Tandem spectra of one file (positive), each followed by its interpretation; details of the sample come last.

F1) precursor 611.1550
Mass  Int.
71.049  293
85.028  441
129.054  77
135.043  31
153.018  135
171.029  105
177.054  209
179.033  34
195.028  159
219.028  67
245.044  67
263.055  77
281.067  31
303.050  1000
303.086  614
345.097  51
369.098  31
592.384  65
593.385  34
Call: Candidate ion formulas, none certain: C34H27O11+ (score 0.59, explains 86%). Top candidate: [M+H]+ of C34H26O11. Under C34H27O11+: fragment formulas: 345.097 C18H17O7+, 303.086 C16H15O6+, 303.050 C15H11O7+, 263.055 C13H11O6+, 245.044 C13H9O5+, 219.028 C11H7O5+, 195.028 C9H7O5+, 177.054 C10H9O3+, 171.029 C7H7O5+, 153.018 C7H5O4+, 129.054 C6H9O3+, 85.028 C4H5O2+, 71.049 C4H7O+. tR 1.5 min.

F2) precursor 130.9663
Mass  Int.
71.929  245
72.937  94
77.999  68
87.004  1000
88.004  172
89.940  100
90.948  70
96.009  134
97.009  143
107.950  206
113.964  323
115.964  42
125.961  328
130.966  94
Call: Likely iron adduct ion: FeC2H5NO2+. tR 1.6 min.

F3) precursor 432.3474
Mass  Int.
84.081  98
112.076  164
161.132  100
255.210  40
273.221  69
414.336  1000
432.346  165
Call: [M+H]+ of C27H45NO3; a weak lead is CC1CNC2C(C)C3C(CC4C5CCC6CC(O)CCC6(C)C5CCC43C)OC2(O)C1 or something close to it. Likely class: Steroids and steroid derivatives. tR 2.6 min.
Candidates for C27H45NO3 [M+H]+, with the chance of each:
- CC1CNC2C(C)C3C(CC4C5CCC6CC(O)CCC6(C)C5CCC43C)OC2(O)C1 (0.18)
- CC1CNC2(CC1O)OC1CC3C4CCC5CC(O)CCC5(C)C4CCC3(C)C1C2C (0.06)
- Peimine, CC1CCC2N(C1)CC1C3CC4C(CC(O)C5CC(O)CCC54C)C3CCC1C2(C)O (0.03)
- something else (0.73)
Peak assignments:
- 84.081 C5H10N+
- 112.076 C6H10NO+
- 161.132 C12H17+
- 255.210 C19H27+
- 273.221 C19H29O+
- 414.336 C27H44NO2+
- 432.346 C27H46NO3+ precursor

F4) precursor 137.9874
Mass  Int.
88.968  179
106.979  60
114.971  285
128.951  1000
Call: Likely inorganic or metal-containing ion. tR 1.2 min.

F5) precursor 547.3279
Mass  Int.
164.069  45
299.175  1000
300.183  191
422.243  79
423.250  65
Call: C32H43N4O4+; most likely C32H42N4O4 as [M+H]+. No structure assigned. tR 2.6 min.
Peak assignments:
- 299.175 C18H23N2O2+
- 300.183 C18H24N2O2+•
- 422.243 C25H32N3O3+

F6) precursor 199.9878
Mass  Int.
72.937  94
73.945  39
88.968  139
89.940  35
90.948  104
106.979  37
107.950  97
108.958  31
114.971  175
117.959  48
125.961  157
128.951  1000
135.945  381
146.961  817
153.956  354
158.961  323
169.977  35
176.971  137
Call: Likely inorganic or metal-containing ion. tR 1.3 min.

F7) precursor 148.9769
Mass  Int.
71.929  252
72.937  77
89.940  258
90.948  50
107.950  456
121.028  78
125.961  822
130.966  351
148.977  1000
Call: Likely inorganic or metal-containing ion. tR 1.1 min.

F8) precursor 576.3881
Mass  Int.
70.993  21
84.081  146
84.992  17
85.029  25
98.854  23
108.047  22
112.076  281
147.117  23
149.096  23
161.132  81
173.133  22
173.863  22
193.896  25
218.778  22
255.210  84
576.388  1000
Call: Tentative composition C33H54NO7+. tR 1.5 min.
Peak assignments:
- 84.081 C5H10N+
- 84.992 C3HO3+
- 85.029 C4H5O2+
- 112.076 C6H10NO+
- 149.096 C10H13O+
- 161.132 C12H17+
- 173.133 C13H17+
- 255.210 C19H27+
- 576.388 C33H54NO7+ precursor

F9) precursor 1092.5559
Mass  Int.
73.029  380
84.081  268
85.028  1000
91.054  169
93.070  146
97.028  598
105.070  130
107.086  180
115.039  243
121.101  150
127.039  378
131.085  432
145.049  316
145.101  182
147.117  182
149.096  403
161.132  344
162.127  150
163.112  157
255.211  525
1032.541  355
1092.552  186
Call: Tentative composition C52H86NO23+. tR 2.0 min.
Candidates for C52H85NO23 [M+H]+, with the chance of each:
- CC(=O)OC1CC(C)CNC12OC1CC3C4CCC5CC(OC6OC(CO)C(OC7OC(CO)C(O)C(OC8OCC(O)C(O)C8O)C7OC7OC(CO)C(O)C(O)C7O)C(O)C6O)CCC5(C)C4CCC3(C)C1C2C (0.30)
- something else (0.70)
Peak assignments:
- 73.029 C3H5O2+
- 84.081 C5H10N+
- 85.028 C4H5O2+
- 91.054 C7H7+
- 93.070 C7H9+
- 97.028 C5H5O2+
- 105.070 C8H9+
- 107.086 C8H11+
- 115.039 C5H7O3+
- 127.039 C6H7O3+
- 131.085 C10H11+
- 145.049 C6H9O4+
- 145.101 C11H13+
- 149.096 C10H13O+
- 161.132 C12H17+
- 162.127 C11H16N+
- 163.112 C11H15O+
- 255.211 C19H27+
- 1092.552 C52H86NO23+ precursor

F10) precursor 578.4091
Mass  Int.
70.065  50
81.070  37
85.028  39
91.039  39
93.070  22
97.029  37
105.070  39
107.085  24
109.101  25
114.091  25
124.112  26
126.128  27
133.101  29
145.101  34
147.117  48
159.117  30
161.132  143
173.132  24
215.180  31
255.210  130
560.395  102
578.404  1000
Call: Small ions: 173.132 C13H17+, 161.132 C12H17+, 159.117 C12H15+, 145.101 C11H13+, 126.128 C8H16N+, 124.112 C8H14N+, 114.091 C6H12NO+, 109.101 C8H13+, 107.085 C8H11+, 105.070 C8H9+, 97.029 C5H5O2+, 93.070 C7H9+, 91.039 C3H7O3+, 85.028 C4H5O2+, 81.070 C6H9+, 70.065 C4H8N+. Often a marker: 70.065 (proline immonium); isomers are possible. tR 1.9 min.

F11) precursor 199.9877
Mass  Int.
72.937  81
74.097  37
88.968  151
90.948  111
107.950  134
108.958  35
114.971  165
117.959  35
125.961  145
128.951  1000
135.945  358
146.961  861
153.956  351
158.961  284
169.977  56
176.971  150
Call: Likely inorganic or metal-containing ion. tR 1.5 min.

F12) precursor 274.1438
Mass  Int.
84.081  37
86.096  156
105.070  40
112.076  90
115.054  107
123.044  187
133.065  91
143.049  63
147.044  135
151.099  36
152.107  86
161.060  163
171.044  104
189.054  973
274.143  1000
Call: [M+H]+ of C16H19NO3; a weak lead is O=C(C=CC=Cc1ccc(O)c(O)c1)N1CCCCC1 or something close to it. tR 2.5 min.
Candidates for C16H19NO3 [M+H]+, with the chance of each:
- O=C(C=CC=Cc1ccc(O)c(O)c1)N1CCCCC1 (0.38)
- O=C(C=CC=Cc1cccc(O)c1O)N1CCCCC1 (in silico) (0.03)
- something else (0.59)
Peak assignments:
- 86.096 C5H12N+
- 105.070 C8H9+
- 112.076 C6H10NO+
- 115.054 C9H7+
- 123.044 C7H7O2+
- 133.065 C9H9O+
- 143.049 C10H7O+
- 147.044 C9H7O2+
- 152.107 C9H14NO+
- 161.060 C10H9O2+
- 171.044 C11H7O2+
- 189.054 C11H9O3+
- 274.143 C16H20NO3+ precursor

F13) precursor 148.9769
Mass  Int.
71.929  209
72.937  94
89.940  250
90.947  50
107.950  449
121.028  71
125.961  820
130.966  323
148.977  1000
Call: Likely inorganic or metal-containing ion. tR 1.3 min.

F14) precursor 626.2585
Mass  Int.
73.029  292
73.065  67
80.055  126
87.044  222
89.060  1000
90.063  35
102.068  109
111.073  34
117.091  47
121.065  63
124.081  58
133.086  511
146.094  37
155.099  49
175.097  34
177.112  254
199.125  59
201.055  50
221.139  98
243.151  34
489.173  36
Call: Tentative composition C36H37N2O8+. What was isolated is the M+1 isotope of that ion. tR 2.4 min.

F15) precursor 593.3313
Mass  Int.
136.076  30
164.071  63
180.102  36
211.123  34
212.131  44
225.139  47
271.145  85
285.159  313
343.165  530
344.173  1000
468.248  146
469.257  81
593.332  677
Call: C33H45N4O6+; most likely C33H44N4O6 as [M+H]+. No structure assigned. tR 2.2 min.
Candidates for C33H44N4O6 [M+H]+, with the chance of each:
- CCC1=C(C)C(CC2=NC(=Cc3[nH]c(CC4NC(=O)C(C)C4CC)c(C)c3CCC(=O)O)C(CCC(=O)O)=C2C)NC1=O (in silico) (0.17)
- something else (0.83)
Peak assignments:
- 164.071 C9H10NO2+
- 225.139 C15H17N2+
- 271.145 C16H19N2O2+
- 285.159 C17H21N2O2+
- 343.165 C19H23N2O4+
- 344.173 C19H24N2O4+•
- 468.248 C26H34N3O5+
- 593.332 C33H45N4O6+ precursor

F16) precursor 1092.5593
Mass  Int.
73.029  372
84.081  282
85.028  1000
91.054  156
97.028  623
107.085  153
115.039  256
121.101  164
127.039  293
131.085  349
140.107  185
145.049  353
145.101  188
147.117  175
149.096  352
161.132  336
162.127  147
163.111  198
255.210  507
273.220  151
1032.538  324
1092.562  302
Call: Tentative composition C52H86NO23+. tR 2.1 min.
Candidates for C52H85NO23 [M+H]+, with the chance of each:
- CC(=O)OC1CC(C)CNC12OC1CC3C4CCC5CC(OC6OC(CO)C(OC7OC(CO)C(O)C(OC8OCC(O)C(O)C8O)C7OC7OC(CO)C(O)C(O)C7O)C(O)C6O)CCC5(C)C4CCC3(C)C1C2C (0.30)
- something else (0.70)
Peak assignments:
- 73.029 C3H5O2+
- 84.081 C5H10N+
- 85.028 C4H5O2+
- 91.054 C7H7+
- 97.028 C5H5O2+
- 107.085 C8H11+
- 115.039 C5H7O3+
- 127.039 C6H7O3+
- 131.085 C10H11+
- 140.107 C8H14NO+
- 145.049 C6H9O4+
- 145.101 C11H13+
- 149.096 C10H13O+
- 161.132 C12H17+
- 162.127 C11H16N+
- 163.111 C11H15O+
- 255.210 C19H27+
- 1032.538 C50H82NO21+
- 1092.562 C52H86NO23+ precursor

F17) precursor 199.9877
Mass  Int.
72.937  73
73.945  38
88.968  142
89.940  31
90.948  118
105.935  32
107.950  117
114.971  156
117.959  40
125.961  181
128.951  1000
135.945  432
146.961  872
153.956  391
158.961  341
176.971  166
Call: Likely inorganic or metal-containing ion. tR 1.0 min.

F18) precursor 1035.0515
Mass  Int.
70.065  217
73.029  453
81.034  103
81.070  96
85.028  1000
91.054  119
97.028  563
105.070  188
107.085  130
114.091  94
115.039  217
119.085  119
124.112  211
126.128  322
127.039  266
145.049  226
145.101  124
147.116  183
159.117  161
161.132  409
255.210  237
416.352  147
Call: Small ions: 161.132 C12H17+, 159.117 C12H15+, 145.101 C11H13+, 145.049 C6H9O4+, 127.039 C6H7O3+, 126.128 C8H16N+, 124.112 C8H14N+, 119.085 C9H11+, 115.039 C5H7O3+, 114.091 C6H12NO+, 107.085 C8H11+, 105.070 C8H9+, 97.028 C5H5O2+, 91.054 C7H7+, 85.028 C4H5O2+, 81.070 C6H9+, 81.034 C5H5O+, 73.029 C3H5O2+, 70.065 C4H8N+. Often a marker: 70.065 (proline immonium); isomers are possible. tR 2.1 min.

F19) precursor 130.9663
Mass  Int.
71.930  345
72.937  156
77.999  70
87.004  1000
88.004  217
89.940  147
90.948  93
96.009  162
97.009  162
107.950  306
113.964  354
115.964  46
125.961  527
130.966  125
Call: Likely iron adduct ion: FeC2H5NO2+. tR 1.0 min.

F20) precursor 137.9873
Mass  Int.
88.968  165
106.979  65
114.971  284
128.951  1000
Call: Likely inorganic or metal-containing ion. tR 1.0 min.

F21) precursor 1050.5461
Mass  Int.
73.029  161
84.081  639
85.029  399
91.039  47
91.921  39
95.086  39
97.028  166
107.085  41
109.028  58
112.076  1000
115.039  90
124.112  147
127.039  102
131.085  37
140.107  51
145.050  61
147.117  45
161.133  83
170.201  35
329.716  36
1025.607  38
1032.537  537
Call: C50H84NO22+; most likely C50H83NO22 as [M+H]+. No structure assigned. Likely class: Steroids and steroid derivatives. tR 1.4 min.
Peak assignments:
- 73.029 C3H5O2+
- 84.081 C5H10N+
- 85.029 C4H5O2+
- 91.039 C3H7O3+
- 97.028 C5H5O2+
- 107.085 C8H11+
- 109.028 C6H5O2+
- 112.076 C6H10NO+
- 115.039 C5H7O3+
- 124.112 C8H14N+
- 127.039 C6H7O3+
- 140.107 C8H14NO+
- 145.050 C6H9O4+
- 161.133 C12H17+
- 1032.537 C50H82NO21+

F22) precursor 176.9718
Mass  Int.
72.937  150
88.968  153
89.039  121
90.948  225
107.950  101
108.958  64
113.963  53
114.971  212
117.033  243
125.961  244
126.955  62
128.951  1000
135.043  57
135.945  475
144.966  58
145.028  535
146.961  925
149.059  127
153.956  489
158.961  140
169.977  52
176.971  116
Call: Likely iron adduct ion: FeC4H6N2ONa+. tR 1.1 min.

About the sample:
Listed for the study as a whole: Homo sapiens, Solanum lycopersicum
Mass spectrometer: Q Exactive
Study design: Benchmark dataset of mixtures of four extracts (human serum reference material, two human fecal samples, tomato seedling) combined at defined ratios. Runs were acquired on a Q Exactive under three chromatographic conditions to test ordination methods on gradients of sample proportions.
Material: mixture of extracts
Method: C18-RTshift chromatography, positive mode, Q Exactive
Extract: 70/30 methanol/water, SPE
Group: mixture percent fecal 1_fecal 2_tomato_serum: 25_0_75_0
Data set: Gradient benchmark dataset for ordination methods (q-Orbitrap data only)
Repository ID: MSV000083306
